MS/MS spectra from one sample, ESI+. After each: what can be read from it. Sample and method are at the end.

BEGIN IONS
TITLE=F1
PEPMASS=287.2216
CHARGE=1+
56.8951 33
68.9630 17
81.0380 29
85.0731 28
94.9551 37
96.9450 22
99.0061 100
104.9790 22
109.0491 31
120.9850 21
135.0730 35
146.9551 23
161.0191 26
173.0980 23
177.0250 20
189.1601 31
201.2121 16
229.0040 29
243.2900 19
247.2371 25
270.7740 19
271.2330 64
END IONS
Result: No confident match or formula. RT 8 s.

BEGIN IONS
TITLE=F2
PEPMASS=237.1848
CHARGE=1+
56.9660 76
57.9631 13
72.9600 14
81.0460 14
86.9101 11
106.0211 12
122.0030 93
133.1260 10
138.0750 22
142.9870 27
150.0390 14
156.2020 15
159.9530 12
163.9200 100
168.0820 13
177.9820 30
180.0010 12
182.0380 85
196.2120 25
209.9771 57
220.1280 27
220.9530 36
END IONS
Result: Ion formula probably C15H25O2+. Some main peaks are unassigned, so the spectrum may be mixed. RT 9 s.

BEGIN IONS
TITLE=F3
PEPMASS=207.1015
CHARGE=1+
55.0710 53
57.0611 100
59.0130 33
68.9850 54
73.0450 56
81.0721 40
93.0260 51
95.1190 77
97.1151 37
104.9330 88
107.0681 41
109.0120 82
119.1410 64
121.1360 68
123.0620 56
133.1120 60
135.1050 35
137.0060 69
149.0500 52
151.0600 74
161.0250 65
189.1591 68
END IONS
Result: Ion formula probably C12H15O3+. Some main peaks are unassigned, so the spectrum may be mixed. RT 9 s.

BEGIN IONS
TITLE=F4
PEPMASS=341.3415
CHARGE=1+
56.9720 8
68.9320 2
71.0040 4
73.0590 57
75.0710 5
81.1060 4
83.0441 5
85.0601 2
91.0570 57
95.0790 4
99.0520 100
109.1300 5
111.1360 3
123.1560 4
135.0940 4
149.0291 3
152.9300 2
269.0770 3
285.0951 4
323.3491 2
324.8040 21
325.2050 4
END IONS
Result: Ion formula probably C22H45O2+. Some main peaks are unassigned, so the spectrum may be mixed. RT 8 s.

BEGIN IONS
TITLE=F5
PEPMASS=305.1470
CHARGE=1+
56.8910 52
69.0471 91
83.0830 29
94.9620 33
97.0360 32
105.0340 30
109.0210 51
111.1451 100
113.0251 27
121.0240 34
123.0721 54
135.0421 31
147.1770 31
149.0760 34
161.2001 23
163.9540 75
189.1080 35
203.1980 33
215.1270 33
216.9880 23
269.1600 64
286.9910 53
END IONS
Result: Ion formula probably C14H22N2NaO4+. This ion alone may not settle the call. Some main peaks are unassigned, so the spectrum may be mixed. RT 8 s.

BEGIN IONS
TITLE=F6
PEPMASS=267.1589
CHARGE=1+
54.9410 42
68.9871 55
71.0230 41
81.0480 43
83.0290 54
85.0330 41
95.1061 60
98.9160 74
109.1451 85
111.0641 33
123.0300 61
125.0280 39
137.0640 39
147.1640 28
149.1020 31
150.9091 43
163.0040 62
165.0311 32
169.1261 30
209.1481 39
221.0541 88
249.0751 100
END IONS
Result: Ion formula probably C15H23O4+. This ion alone may not settle the call. Some main peaks are unassigned, so the spectrum may be mixed. RT 8 s.

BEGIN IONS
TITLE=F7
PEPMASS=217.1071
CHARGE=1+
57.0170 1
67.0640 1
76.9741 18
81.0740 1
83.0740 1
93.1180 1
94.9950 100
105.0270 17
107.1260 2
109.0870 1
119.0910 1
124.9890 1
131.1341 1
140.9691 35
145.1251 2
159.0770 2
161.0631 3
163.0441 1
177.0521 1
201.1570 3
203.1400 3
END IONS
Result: Ion formula probably C10H17O5+. This ion alone may not settle the call. Some main peaks are unassigned, so the spectrum may be mixed. RT 8 s.

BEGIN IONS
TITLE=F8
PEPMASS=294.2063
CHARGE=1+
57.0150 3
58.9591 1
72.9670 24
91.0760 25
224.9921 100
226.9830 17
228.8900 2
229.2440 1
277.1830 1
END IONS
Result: Ion formula probably C17H28NO3+. Some main peaks are unassigned, so the spectrum may be mixed. RT 8 s.

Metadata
Source: Homo sapiens
MS platform: Orbitrap Eclipse
Run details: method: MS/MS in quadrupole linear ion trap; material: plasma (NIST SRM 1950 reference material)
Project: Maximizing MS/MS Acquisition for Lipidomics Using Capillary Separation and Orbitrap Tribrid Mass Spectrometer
